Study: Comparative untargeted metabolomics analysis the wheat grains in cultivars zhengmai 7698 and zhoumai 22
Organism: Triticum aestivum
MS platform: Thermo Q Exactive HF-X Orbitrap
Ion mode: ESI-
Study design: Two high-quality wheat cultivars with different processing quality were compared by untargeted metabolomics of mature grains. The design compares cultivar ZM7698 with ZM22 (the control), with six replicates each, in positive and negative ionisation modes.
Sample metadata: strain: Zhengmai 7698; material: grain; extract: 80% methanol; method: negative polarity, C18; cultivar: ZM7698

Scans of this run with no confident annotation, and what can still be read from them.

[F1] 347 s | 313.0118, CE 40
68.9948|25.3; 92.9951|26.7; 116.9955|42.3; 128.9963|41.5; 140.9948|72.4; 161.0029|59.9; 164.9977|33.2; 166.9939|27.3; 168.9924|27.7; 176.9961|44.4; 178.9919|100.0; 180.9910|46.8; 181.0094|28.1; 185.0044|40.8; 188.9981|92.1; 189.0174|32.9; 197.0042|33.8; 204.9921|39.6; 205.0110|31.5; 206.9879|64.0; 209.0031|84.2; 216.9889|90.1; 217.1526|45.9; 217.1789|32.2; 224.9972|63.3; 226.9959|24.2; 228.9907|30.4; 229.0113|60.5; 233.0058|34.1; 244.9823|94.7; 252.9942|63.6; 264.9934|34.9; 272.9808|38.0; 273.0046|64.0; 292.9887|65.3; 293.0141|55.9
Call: Reads as metal adduct ion. The spectrum may be mixed.

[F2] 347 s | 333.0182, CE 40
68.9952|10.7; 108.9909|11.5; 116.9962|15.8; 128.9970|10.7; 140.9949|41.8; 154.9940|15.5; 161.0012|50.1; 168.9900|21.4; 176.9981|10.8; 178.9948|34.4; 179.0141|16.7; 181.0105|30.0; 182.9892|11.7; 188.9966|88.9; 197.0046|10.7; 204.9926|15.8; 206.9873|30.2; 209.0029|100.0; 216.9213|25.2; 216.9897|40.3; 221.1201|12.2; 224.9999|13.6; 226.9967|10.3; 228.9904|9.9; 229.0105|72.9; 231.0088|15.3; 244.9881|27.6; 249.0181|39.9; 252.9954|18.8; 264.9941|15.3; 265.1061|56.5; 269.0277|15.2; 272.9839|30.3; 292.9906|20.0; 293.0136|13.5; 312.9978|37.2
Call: Reads as cobalt adduct ion (CoC7H18N2O7S-). The spectrum may be mixed.

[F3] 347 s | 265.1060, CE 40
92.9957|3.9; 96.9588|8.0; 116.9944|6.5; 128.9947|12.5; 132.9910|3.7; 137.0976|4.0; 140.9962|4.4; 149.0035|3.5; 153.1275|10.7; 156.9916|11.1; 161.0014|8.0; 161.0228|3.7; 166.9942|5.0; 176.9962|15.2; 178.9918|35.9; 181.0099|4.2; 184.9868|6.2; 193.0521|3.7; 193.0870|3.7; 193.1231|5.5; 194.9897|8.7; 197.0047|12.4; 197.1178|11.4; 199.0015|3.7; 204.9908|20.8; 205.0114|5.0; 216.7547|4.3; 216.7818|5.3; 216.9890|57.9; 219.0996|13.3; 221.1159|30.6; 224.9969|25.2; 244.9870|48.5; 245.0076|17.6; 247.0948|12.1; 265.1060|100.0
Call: Unassigned. The spectrum may be mixed.

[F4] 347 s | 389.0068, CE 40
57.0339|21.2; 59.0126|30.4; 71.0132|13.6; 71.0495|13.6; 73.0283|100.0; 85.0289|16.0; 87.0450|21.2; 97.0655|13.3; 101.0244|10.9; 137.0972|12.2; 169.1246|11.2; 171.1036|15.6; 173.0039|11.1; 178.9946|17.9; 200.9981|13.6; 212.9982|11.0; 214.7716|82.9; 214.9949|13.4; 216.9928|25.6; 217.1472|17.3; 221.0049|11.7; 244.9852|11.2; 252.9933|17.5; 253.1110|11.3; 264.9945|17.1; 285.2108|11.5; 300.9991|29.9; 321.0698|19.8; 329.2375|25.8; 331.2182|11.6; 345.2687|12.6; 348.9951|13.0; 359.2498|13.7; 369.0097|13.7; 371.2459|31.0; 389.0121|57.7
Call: Not annotated. The spectrum may be mixed.

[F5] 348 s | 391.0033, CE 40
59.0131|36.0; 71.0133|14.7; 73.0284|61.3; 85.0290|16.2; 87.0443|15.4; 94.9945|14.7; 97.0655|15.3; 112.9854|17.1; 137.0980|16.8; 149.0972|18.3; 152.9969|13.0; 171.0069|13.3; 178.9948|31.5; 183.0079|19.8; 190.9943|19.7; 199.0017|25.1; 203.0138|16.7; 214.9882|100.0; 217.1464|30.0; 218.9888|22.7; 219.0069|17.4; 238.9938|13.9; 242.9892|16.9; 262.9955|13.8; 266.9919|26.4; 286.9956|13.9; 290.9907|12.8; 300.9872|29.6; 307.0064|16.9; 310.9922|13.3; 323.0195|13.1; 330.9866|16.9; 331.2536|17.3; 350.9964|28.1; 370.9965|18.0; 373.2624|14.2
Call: Unassigned. The spectrum may be mixed.

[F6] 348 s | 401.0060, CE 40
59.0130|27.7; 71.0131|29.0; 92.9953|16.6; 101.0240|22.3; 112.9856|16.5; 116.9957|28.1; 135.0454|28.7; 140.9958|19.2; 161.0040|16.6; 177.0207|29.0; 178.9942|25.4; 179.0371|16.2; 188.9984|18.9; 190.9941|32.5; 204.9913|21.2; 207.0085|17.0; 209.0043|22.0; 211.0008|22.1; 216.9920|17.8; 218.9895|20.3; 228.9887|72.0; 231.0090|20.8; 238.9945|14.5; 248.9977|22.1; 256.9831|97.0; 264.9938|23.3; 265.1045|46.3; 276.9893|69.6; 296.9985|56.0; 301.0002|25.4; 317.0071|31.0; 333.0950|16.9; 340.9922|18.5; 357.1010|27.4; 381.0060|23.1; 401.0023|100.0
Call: No annotation. The spectrum may be mixed.

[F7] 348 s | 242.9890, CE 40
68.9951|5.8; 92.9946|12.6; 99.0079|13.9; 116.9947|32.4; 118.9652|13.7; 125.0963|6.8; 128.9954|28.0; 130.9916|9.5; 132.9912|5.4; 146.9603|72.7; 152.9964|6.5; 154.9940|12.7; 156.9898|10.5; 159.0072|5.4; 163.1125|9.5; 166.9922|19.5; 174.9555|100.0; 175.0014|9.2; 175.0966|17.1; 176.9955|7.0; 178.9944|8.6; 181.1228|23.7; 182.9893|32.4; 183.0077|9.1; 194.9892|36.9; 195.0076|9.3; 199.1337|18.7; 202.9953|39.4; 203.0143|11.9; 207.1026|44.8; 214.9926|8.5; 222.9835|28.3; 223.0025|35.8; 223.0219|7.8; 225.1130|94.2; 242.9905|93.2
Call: No confident match or formula. The spectrum may be mixed.

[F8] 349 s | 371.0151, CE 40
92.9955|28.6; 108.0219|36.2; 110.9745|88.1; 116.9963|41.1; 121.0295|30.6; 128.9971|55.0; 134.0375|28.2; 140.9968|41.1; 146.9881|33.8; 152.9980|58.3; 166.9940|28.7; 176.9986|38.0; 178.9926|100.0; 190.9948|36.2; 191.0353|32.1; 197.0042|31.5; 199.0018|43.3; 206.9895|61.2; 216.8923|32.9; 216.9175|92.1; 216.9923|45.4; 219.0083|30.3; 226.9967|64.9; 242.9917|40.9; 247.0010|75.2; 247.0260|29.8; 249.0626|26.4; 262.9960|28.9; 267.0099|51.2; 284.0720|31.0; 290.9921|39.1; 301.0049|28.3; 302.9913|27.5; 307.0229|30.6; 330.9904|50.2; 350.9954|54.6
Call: Unknown. The spectrum may be mixed.
